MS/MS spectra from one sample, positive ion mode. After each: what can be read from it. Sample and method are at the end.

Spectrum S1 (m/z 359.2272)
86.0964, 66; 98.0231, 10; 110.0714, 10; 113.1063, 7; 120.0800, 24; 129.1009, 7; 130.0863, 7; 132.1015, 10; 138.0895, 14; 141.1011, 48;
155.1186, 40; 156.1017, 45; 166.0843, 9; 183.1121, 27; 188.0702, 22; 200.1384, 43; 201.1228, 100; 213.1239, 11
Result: [M+H]+ of C16H30N4O5; a weak lead is Asn-Ile-Leu, CCC(C)C(NC(=O)C(N)CC(N)=O)C(=O)NC(CC(C)C)C(=O)O or something close to it. Class: Polypeptides. (p = 0.52). Retention 3.4 min.
Fragment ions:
86.0964 = C5H12N+
98.0231 = C4H4NO2+
110.0714 = C5H8N3+
113.1063 = C6H13N2+
120.0800 = C8H10N+
129.1009 = C6H13N2O+
130.0863 = C6H12NO2+
132.1015 = C6H14NO2+
141.1011 = C7H13N2O+
155.1186 = C8H15N2O+
156.1017 = C8H14NO2+
183.1121 = C9H15N2O2+
188.0702 = C11H10NO2+
200.1384 = C9H18N3O2+
201.1228 = C9H17N2O3+
213.1239 = C10H17N2O3+

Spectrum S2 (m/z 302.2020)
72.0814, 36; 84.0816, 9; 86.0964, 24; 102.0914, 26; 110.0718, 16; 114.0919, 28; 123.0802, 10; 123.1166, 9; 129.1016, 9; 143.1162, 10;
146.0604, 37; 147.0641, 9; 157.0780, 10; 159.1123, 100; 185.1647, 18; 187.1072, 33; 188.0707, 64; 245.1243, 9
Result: Fragments with one fitting formula: 86.0964 C5H12N+, 84.0816 C5H10N+, 72.0814 C4H10N+. Commonly read as 86.0964 (leucine or isoleucine immonium), though other structures fit. Retention 0.9 min.

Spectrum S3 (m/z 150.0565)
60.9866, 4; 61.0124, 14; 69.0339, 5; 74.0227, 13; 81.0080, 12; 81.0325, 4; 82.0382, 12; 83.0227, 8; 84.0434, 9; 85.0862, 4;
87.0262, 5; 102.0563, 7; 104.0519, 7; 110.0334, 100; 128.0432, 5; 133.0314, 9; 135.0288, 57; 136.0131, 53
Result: Composition C5H12NO2S+; not identified further. A better scan would help confirm this. Some main peaks are unassigned, so the spectrum may be mixed. Retention 0.3 min.

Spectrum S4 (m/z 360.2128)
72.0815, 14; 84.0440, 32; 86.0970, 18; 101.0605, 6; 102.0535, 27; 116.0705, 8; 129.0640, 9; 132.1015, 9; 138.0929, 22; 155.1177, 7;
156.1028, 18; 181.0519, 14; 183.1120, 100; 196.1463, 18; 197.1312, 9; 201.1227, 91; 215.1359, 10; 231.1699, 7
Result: [M+H]+ of C16H29N3O6; a weak lead is Glu-Val-Leu, CC(C)CC(NC(=O)C(NC(=O)C(N)CCC(=O)O)C(C)C)C(=O)O or something close to it. (p = 0.51). Retention 2.7 min.
Fragment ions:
72.0815 = C4H10N+
84.0440 = C4H6NO+
86.0970 = C5H12N+
101.0605 = C5H9O2+
102.0535 = C4H8NO2+
116.0705 = C5H10NO2+
129.0640 = C5H9N2O2+
132.1015 = C6H14NO2+
138.0929 = C8H12NO+
155.1177 = C8H15N2O+
156.1028 = C8H14NO2+
183.1120 = C9H15N2O2+
197.1312 = C15H17+
201.1227 = C9H17N2O3+
215.1359 = C10H19N2O3+
231.1699 = C11H23N2O3+
Chance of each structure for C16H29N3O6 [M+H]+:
Glu-Val-Leu, CC(C)CC(NC(=O)C(NC(=O)C(N)CCC(=O)O)C(C)C)C(=O)O: 0.32
Glu-Val-Ile, CCC(C)C(NC(=O)C(NC(=O)C(N)CCC(=O)O)C(C)C)C(=O)O: 0.11
none of these: 0.57

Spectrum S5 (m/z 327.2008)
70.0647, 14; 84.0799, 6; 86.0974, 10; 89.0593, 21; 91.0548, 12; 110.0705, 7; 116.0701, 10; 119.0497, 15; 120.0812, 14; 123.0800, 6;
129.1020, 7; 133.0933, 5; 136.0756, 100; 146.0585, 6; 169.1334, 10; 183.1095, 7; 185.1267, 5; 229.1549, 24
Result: Tentative formulas, best first: C15H27N4O4+, score 0.14. Fragments with one fitting formula: 116.0701 C5H10NO2+, 89.0593 C4H9O2+, 86.0974 C5H12N+, 84.0799 C5H10N+, 70.0647 C4H8N+. Commonly read as 89.0593 (polyethylene glycol unit), though other structures fit. Retention 3.1 min.

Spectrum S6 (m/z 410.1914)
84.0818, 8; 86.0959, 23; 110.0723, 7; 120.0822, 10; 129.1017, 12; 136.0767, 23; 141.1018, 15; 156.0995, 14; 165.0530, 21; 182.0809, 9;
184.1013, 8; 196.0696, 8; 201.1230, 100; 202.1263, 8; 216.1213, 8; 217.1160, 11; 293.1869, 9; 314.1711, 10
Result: Ion C19H28N3O7+, likely [M+H]+ of C19H27N3O7; structure open. (p = 0.74). Retention 3.0 min.
Fragment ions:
84.0818 = C5H10N+
86.0959 = C5H12N+
120.0822 = C8H10N+
129.1017 = C6H13N2O+
136.0767 = C8H10NO+
141.1018 = C7H13N2O+
182.0809 = C9H12NO3+
196.0696 = C8H10N3O3+
201.1230 = C9H17N2O3+
216.1213 = C10H18NO4+
217.1160 = C9H17N2O4+
293.1869 = C16H25N2O3+
314.1711 = C14H24N3O5+
Chance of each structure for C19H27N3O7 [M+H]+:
Asp-Leu-Tyr, CC(C)CC(NC(=O)C(N)CC(=O)O)C(=O)NC(Cc1ccc(O)cc1)C(=O)O: 0.23
Ile-Asp-Tyr, CCC(C)C(N)C(=O)NC(CC(=O)O)C(=O)NC(Cc1ccc(O)cc1)C(=O)O: 0.15
Asp-Ile-Tyr, CCC(C)C(NC(=O)C(N)CC(=O)O)C(=O)NC(Cc1ccc(O)cc1)C(=O)O: 0.07
Leu-Asp-Tyr, CC(C)CC(N)C(=O)NC(CC(=O)O)C(=O)NC(Cc1ccc(O)cc1)C(=O)O: 0.06
none of these: 0.49

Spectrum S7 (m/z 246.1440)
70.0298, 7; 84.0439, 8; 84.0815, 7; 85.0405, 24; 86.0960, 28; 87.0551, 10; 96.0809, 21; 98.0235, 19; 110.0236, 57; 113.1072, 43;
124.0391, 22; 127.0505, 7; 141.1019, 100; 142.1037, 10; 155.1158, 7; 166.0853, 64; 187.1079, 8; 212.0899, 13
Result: [M+H]+ of C10H19N3O4; a weak lead is Asn-Leu, CC(C)CC(NC(=O)C(N)CC(N)=O)C(=O)O or something close to it. Class: Carboxylic acids and derivatives. (p = 0.62). Retention 0.5 min.
Fragment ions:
70.0298 = C3H4NO+
84.0439 = C4H6NO+
84.0815 = C5H10N+
85.0405 = C3H5N2O+
86.0960 = C5H12N+
87.0551 = C3H7N2O+
96.0809 = C6H10N+
98.0235 = C4H4NO2+
110.0236 = C5H4NO2+
113.1072 = C6H13N2+
124.0391 = C6H6NO2+
127.0505 = C5H7N2O2+
141.1019 = C7H13N2O+
155.1158 = C8H15N2O+
166.0853 = C9H12NO2+
187.1079 = C8H15N2O3+
Chance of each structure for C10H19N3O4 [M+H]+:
Asn-Leu, CC(C)CC(NC(=O)C(N)CC(N)=O)C(=O)O: 0.62
Asparaginyl-Isoleucine, CCC(C)C(NC(=O)C(N)CC(N)=O)C(=O)O: 0.04
none of these: 0.34

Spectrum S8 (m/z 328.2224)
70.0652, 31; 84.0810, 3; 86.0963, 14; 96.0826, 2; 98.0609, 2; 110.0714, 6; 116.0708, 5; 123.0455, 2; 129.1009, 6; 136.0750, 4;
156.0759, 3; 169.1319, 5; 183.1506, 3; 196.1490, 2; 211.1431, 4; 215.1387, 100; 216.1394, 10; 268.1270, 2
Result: [M+H]+ of C16H29N3O4; a weak lead is Ile-Pro-Val, CCC(C)C(N)C(=O)N1CCCC1C(=O)NC(C(=O)O)C(C)C or something close to it. (p = 0.52). Retention 3.2 min.
Fragment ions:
70.0652 = C4H8N+
86.0963 = C5H12N+
110.0714 = C5H8N3+
116.0708 = C5H10NO2+
129.1009 = C6H13N2O+
136.0750 = C8H10NO+
169.1319 = C9H17N2O+
211.1431 = C11H19N2O2+
215.1387 = C10H19N2O3+
Chance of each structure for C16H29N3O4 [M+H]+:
Leu-Pro-Val, CC(C)CC(N)C(=O)N1CCCC1C(=O)NC(C(=O)O)C(C)C: 0.27
Ile-Pro-Val, CCC(C)C(N)C(=O)N1CCCC1C(=O)NC(C(=O)O)C(C)C: 0.23
none of these: 0.50

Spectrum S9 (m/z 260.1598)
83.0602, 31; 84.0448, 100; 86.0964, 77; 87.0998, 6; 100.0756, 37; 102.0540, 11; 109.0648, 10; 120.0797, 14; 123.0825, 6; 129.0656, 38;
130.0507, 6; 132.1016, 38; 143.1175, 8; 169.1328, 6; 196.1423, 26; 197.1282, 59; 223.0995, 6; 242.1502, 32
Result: [M+H]+ of C11H21N3O4; a weak lead is Gln-Leu, CC(C)CC(NC(=O)C(N)CCC(N)=O)C(=O)O or something close to it. Class: Carboxylic acids and derivatives. (p = 0.52). Retention 0.5 min.
Fragment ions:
83.0602 = C4H7N2+
84.0448 = C4H6NO+
86.0964 = C5H12N+
100.0756 = C5H10NO+
102.0540 = C4H8NO2+
109.0648 = C7H9O+
120.0797 = C8H10N+
129.0656 = C5H9N2O2+
130.0507 = C5H8NO3+
132.1016 = C6H14NO2+
143.1175 = C7H15N2O+
169.1328 = C9H17N2O+
196.1423 = C10H18N3O+
197.1282 = C10H17N2O2+
242.1502 = C11H20N3O3+
Chance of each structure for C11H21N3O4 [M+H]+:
Gln-Leu, CC(C)CC(NC(=O)C(N)CCC(N)=O)C(=O)O: 0.52
Gln-Ile, CCC(C)C(NC(=O)C(N)CCC(N)=O)C(=O)O: 0.05
none of these: 0.43

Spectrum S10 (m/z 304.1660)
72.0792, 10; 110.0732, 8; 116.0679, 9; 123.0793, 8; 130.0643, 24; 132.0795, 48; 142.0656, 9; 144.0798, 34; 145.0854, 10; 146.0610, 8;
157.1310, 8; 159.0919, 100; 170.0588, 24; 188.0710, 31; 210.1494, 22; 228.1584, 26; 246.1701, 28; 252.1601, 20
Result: [M+H]+ of C16H21N3O3; a weak lead is tryptophylvaline, CC(C)C(NC(=O)C(N)Cc1c[nH]c2ccccc12)C(=O)O or something close to it. Class: Carboxylic acids and derivatives. (p = 0.69). Retention 3.0 min.
Fragment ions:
72.0792 = C4H10N+
130.0643 = C9H8N+
132.0795 = C9H10N+
142.0656 = C10H8N+
144.0798 = C10H10N+
146.0610 = C9H8NO+
159.0919 = C10H11N2+
170.0588 = C11H8NO+
188.0710 = C11H10NO2+
210.1494 = C12H20NO2+
Chance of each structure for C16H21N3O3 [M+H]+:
tryptophylvaline, CC(C)C(NC(=O)C(N)Cc1c[nH]c2ccccc12)C(=O)O: 0.69
none of these: 0.31

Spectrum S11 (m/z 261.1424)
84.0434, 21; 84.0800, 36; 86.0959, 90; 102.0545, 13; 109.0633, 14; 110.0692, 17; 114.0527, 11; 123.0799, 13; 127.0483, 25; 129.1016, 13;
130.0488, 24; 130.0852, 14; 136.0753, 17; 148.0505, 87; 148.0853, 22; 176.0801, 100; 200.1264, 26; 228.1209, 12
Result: Ion C11H21N2O5+, likely [M+H]+ of C11H20N2O5; structure open. Class: Carboxylic acids and derivatives. A better scan would help confirm this. (p = 0.87). Retention 0.4 min.
Fragment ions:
84.0434 = C4H6NO+
84.0800 = C5H10N+
86.0959 = C5H12N+
102.0545 = C4H8NO2+
109.0633 = C7H9O+
114.0527 = C5H8NO2+
127.0483 = C5H7N2O2+
129.1016 = C6H13N2O+
130.0488 = C5H8NO3+
130.0852 = C6H12NO2+
136.0753 = C8H10NO+
200.1264 = C10H18NO3+

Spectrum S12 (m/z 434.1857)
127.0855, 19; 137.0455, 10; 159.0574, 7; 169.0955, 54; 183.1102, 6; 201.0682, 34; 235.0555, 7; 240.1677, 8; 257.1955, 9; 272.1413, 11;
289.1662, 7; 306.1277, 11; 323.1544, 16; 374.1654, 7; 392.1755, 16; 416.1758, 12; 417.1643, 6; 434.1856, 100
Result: Ion C17H32N5O4S2+, likely [M+H]+ of C17H31N5O4S2; structure open. A better scan would help confirm this. (p = 0.81). Retention 0.4 min.
Fragment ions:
127.0855 = C6H11N2O+
159.0574 = C6H11N2OS+
374.1654 = C15H28N5O2S2+
392.1755 = C15H30N5O3S2+
416.1758 = C17H30N5O3S2+
417.1643 = C17H29N4O4S2+
434.1856 = C17H32N5O4S2+ (precursor)

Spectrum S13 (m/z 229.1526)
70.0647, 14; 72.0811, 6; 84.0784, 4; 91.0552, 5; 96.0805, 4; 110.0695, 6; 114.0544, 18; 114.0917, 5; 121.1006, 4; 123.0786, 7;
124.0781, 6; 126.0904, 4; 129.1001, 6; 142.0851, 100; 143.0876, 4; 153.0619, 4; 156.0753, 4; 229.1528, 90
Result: Tentative composition C11H21N2O3+. A better scan would help confirm this. (p = 0.72). Retention 0.4 min.
Fragment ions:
70.0647 = C4H8N+
72.0811 = C4H10N+
91.0552 = C7H7+
114.0544 = C5H8NO2+
114.0917 = C6H12NO+
121.1006 = C9H13+
129.1001 = C6H13N2O+
142.0851 = C7H12NO2+
229.1528 = C11H21N2O3+ (precursor)

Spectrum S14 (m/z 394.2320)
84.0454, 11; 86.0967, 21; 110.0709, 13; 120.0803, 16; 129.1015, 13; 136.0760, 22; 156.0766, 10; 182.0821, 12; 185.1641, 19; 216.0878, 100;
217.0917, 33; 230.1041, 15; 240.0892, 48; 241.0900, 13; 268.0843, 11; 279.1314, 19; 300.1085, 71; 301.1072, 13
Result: Tentative composition C20H32N3O5+. (p = 0.54). Retention 3.3 min.
Fragment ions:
84.0454 = C4H6NO+
86.0967 = C5H12N+
110.0709 = C5H8N3+
120.0803 = C8H10N+
129.1015 = C6H13N2O+
136.0760 = C8H10NO+
156.0766 = C6H10N3O2+
182.0821 = C9H12NO3+
185.1641 = C10H21N2O+
216.0878 = C9H14NO5+
279.1314 = C14H19N2O4+

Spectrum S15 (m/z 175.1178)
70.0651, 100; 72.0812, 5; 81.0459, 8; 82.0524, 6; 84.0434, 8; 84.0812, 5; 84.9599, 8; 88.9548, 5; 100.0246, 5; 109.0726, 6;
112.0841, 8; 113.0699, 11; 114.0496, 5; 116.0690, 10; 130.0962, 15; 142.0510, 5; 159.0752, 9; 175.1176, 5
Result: [M+H]+ of C6H14N4O2, probably Arginine, NC(N)=NCCCC(N)C(=O)O. Class: Carboxylic acids and derivatives. (p = 0.70). Retention 0.2 min.
Fragment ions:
70.0651 = C4H8N+
72.0812 = C4H10N+
81.0459 = C4H5N2+
84.0434 = C4H6NO+
84.0812 = C5H10N+
113.0699 = C5H9N2O+
130.0962 = C5H12N3O+
175.1176 = C6H15N4O2+ (precursor)
Chance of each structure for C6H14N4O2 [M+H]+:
Arginine, NC(N)=NCCCC(N)C(=O)O: 0.70
none of these: 0.30

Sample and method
Sample origin: Homo sapiens
MS platform: maXis
Preparation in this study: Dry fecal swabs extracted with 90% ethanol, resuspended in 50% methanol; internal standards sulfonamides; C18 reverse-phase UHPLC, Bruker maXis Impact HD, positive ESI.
Method: C18 RP-UHPLC, positive ESI, Bruker maXis Impact HD
Extract: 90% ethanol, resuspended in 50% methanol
Material: feces (swab extract)
Title: feeding study
Tags: human, fecal, swab wash test
